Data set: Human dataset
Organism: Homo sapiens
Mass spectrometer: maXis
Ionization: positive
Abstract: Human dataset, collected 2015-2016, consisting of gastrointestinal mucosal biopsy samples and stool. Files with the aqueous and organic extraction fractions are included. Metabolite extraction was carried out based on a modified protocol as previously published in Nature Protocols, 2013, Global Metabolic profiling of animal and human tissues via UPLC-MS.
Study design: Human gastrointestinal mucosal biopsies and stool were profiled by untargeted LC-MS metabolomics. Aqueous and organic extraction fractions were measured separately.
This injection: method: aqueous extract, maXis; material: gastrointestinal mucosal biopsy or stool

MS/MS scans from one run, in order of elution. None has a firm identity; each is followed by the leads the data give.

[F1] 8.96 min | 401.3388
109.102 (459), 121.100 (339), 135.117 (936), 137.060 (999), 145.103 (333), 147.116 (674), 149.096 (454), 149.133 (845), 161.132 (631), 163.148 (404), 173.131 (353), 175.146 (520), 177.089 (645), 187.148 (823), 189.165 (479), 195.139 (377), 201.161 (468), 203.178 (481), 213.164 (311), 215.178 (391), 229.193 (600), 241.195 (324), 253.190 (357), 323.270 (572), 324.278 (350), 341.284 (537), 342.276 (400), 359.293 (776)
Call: Best ion formula, uncertain: C27H45O2+.
Chance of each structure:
  CC(C)OC(=O)CCC(C)C1CCC2C3CC=C4CCCCC4(C)C3CCC12C as [M+H]+: 0.05
  CCCOC(=O)CCC(C)C1CCC2C3CCC4CC(O)CCC4(C)C3CCC12C as [M+H-H2O]+: 0.05
  CC(C)OC(=O)CCC(C)C1CCC2C3CCC4CC(O)CCC4(C)C3CCC12C as [M+H-H2O]+: 0.05
  something else: 0.85
Peak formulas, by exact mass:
  m/z 359.293 C24H39O2+ (loss of C3H6)
  m/z 341.284 C24H37O+ (loss of C3H8O)
  m/z 241.195 C18H25+
  m/z 215.178 C16H23+
  m/z 213.164 C16H21+
  m/z 195.139 C12H19O2+
  m/z 189.165 C14H21+
  m/z 187.148 C14H19+
  m/z 163.148 C12H19+
  m/z 161.132 C12H17+
  m/z 149.133 C11H17+
  m/z 149.096 C10H13O+
  m/z 147.116 C11H15+
  m/z 137.060 C8H9O2+
  m/z 135.117 C10H15+
  m/z 121.100 C9H13+

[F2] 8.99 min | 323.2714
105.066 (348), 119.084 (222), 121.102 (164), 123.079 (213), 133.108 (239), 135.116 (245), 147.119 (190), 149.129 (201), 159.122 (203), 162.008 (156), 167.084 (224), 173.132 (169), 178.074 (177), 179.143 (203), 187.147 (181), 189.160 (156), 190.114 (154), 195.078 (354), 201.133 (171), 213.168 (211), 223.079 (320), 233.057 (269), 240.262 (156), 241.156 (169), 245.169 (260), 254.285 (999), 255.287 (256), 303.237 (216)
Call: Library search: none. Formula: undetermined. Fragments with one fitting formula: 105.066 C3H9N2O2+.

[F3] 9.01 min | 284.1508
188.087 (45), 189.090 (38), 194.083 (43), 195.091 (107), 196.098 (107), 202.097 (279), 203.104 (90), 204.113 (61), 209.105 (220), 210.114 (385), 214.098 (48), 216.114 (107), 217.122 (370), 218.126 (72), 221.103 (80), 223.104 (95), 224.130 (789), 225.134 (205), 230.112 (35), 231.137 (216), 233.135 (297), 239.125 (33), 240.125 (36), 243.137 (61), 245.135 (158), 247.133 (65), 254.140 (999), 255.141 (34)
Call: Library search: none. Formula: undetermined. Neutral losses: CH2O to 254.140, C2H4O2 to 224.130.

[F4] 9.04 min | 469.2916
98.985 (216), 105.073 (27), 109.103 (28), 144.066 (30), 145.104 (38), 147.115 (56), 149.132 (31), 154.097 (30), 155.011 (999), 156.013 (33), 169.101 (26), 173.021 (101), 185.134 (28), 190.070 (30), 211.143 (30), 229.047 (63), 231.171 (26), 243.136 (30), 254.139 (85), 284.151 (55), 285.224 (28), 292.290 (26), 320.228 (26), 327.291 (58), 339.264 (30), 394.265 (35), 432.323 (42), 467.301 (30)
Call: Tentatively the lipid LPG O-16:1 (C22H45O8P, [M+H]+).
Peak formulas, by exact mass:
  m/z 327.291 C20H39O3+
  m/z 229.047 C6H14O7P+
  m/z 173.021 C3H10O6P+
  m/z 155.011 C3H8O5P+
  m/z 98.985 H4O4P+

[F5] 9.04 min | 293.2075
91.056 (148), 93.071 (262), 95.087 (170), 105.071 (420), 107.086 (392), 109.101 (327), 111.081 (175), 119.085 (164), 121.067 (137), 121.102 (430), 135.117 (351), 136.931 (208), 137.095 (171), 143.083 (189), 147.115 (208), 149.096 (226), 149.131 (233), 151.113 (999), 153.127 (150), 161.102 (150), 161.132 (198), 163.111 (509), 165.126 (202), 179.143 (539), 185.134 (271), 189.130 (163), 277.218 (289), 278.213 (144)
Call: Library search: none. Formula: undetermined. Fragments with one fitting formula: 109.101 C8H13+, 93.071 C7H9+.

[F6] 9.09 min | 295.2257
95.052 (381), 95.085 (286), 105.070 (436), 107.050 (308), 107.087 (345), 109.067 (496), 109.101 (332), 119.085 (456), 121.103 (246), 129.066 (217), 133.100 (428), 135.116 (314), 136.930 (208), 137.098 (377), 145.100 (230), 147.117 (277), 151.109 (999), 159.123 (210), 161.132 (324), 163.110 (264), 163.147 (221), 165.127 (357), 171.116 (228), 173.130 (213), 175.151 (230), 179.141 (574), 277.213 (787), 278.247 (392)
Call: Ion formula C18H31O3+; adduct and structure open. Much of the strong signal is not assigned to this ion.

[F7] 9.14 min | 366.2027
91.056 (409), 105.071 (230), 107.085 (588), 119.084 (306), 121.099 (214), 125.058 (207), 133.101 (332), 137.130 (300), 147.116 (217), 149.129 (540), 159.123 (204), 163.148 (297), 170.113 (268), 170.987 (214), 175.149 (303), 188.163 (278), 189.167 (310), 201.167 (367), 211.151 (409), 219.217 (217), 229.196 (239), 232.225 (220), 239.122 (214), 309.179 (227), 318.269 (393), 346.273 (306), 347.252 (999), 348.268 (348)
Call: Ion formula C21H29NNaO3+; adduct and structure open. Another ion of the same compound would help confirm this.

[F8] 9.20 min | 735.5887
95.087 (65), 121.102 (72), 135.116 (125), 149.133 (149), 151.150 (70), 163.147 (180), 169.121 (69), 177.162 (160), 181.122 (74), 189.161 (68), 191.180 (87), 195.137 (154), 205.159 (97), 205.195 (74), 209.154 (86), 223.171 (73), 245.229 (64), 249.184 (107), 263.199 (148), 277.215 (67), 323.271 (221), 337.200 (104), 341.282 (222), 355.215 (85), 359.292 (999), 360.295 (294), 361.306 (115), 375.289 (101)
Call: Best ion formula, uncertain: C48H79O5+.

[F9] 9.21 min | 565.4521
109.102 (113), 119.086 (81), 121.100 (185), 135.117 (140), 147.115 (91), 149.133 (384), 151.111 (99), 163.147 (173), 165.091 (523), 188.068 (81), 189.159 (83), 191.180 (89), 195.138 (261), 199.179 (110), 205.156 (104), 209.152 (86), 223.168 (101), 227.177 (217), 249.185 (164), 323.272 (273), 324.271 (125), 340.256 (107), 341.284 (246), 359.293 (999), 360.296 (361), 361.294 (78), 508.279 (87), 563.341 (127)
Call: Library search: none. Formula: undetermined. Fragments with one fitting formula: 149.133 C11H17+, 135.117 C10H15+, 119.086 C9H11+, 109.102 C8H13+.

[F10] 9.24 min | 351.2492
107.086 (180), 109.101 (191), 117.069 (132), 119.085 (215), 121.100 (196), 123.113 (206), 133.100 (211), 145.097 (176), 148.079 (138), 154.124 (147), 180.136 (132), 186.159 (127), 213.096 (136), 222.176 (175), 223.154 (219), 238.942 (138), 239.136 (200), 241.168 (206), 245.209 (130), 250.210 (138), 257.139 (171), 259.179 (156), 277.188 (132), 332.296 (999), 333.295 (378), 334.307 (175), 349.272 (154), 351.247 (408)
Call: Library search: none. Formula: undetermined. Fragments with one fitting formula: 145.097 C6H13N2O2+, 119.085 C9H11+, 117.069 C9H9+, 109.101 C8H13+, 107.086 C8H11+.

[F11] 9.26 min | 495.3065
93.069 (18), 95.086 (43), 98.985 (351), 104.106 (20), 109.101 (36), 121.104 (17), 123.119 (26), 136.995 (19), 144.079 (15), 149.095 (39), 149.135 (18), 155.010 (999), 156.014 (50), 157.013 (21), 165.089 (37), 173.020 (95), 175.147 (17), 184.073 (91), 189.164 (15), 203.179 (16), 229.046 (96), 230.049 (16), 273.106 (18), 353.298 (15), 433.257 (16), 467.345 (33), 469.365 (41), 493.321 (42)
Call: Ion C24H48O8P+, likely [M+H]+ of C24H47O8P; structure open. Class: Glycerophospholipids.
Peak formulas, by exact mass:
  m/z 229.046 C6H14O7P+
  m/z 173.020 C3H10O6P+
  m/z 155.010 C3H8O5P+
  m/z 95.086 C7H11+

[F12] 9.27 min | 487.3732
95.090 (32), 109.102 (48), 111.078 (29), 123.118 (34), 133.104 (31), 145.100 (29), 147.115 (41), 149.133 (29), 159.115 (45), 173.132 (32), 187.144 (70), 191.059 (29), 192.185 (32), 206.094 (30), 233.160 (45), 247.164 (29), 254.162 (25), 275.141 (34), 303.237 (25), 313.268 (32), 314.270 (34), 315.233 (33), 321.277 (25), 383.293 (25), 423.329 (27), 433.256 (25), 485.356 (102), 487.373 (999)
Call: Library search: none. Formula: undetermined. Fragments with one fitting formula: 149.133 C11H17+, 123.118 C9H15+, 109.102 C8H13+.

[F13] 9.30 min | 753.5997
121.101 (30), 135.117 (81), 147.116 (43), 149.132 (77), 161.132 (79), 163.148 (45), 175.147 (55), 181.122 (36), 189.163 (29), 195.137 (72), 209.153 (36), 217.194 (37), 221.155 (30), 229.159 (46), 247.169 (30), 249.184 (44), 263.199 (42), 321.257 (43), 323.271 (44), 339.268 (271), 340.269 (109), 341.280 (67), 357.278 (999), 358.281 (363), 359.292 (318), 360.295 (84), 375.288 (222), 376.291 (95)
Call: Best ion formula, uncertain: C48H81O6+. Class: Steroids and steroid derivatives.
Peak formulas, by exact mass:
  m/z 375.288 C24H39O3+
  m/z 357.278 C24H37O2+
  m/z 339.268 C24H35O+
  m/z 323.271 C24H35+
  m/z 321.257 C24H33+
  m/z 249.184 C16H25O2+
  m/z 229.159 C16H21O+
  m/z 195.137 C12H19O2+
  m/z 175.147 C13H19+
  m/z 163.148 C12H19+
  m/z 161.132 C12H17+
  m/z 149.132 C11H17+
  m/z 147.116 C11H15+
  m/z 135.117 C10H15+

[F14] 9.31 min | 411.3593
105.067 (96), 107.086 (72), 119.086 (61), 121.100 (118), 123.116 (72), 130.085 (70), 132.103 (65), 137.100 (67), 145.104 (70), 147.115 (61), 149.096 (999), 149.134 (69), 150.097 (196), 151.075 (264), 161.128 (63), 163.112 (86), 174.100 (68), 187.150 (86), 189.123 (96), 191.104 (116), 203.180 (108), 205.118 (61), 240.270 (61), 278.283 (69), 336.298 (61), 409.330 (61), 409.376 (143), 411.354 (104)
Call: Best ion formula, uncertain: C29H47O+. A better scan would help confirm this.
Peak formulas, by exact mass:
  m/z 203.180 C15H23+
  m/z 163.112 C11H15O+
  m/z 149.096 C10H13O+
  m/z 123.116 C9H15+
  m/z 119.086 C9H11+
  m/z 107.086 C8H11+

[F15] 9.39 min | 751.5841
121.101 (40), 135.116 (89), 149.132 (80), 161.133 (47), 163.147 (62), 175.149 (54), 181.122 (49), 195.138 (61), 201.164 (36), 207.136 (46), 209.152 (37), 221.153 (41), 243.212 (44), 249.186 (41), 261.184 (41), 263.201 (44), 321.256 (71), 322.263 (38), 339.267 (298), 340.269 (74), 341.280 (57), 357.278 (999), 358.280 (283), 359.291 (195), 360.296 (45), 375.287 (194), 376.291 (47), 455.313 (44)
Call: [M+H]+ of C48H78O6; a weak lead is CC(CCC(=O)O)C1CCC2C3CCC4CC(OC(=O)CCC(C)C5CCC6C7CCC8CC(O)CCC8(C)C7CC(O)C56C)CCC4(C)C3CCC12C or something close to it. Class: Steroids and steroid derivatives.
Chance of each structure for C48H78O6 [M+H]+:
  CC(CCC(=O)O)C1CCC2C3CCC4CC(OC(=O)CCC(C)C5CCC6C7CC(O)C8CC(O)CCC8(C)C7CCC56C)CCC4(C)C3CCC12C: 0.12
  CC(CCC(=O)OC1CCC2(C)C(CCC3C2CC(O)C2(C)C(C(C)CCC(=O)O)CCC32)C1)C1CCC2C3CCC4CC(O)CCC4(C)C3CCC12C: 0.09
  CC(CCC(=O)O)C1CCC2C3CCC4CC(OC(=O)CCC(C)C5CCC6C7CCC8CC(O)CCC8(C)C7CC(O)C56C)CCC4(C)C3CCC12C: 0.08
  CC(CCC(=O)OC1CCC2(C)C(C1)CC(O)C1C2CCC2(C)C(C(C)CCC(=O)O)CCC12)C1CCC2C3CCC4CC(O)CCC4(C)C3CCC12C (in silico): 0.06
  CC(CCC(=O)O)C1CCC2C3CCC4CC(OC(=O)CCC(C)C5CCC6C7C(O)CC8CC(O)CCC8(C)C7CCC56C)CCC4(C)C3CCC12C: 0.05
  something else: 0.60
Peak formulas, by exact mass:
  m/z 375.287 C24H39O3+
  m/z 357.278 C24H37O2+
  m/z 339.267 C24H35O+
  m/z 321.256 C24H33+
  m/z 263.201 C17H27O2+
  m/z 261.184 C17H25O2+
  m/z 249.186 C16H25O2+
  m/z 243.212 C18H27+
  m/z 221.153 C14H21O2+
  m/z 195.138 C12H19O2+
  m/z 181.122 C11H17O2+
  m/z 175.149 C13H19+
  m/z 163.147 C12H19+
  m/z 161.133 C12H17+
  m/z 149.132 C11H17+
  m/z 135.116 C10H15+
